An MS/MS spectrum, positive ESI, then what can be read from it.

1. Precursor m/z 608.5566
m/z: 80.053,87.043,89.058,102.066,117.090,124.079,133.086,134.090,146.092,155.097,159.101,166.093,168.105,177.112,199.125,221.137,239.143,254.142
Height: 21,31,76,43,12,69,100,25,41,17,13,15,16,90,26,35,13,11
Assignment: By mass alone: 146.092 C5H12N3O2+, 133.086 C6H13O3+, 102.066 C3H8N3O+, 87.043 C4H7O2+. Formula: undetermined. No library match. Eluted at 4.7 min.

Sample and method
Sample origin: Homo sapiens
Acquired on: maXis impact HD
Preparation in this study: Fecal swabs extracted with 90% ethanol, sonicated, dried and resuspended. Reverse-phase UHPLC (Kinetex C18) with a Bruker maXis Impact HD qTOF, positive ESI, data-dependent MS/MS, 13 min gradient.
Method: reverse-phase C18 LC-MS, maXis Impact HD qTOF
Material: stool (fecal swab)
Extract: 90% ethanol-water
Study: American Gut Phase 1 - Metabolomics
Repository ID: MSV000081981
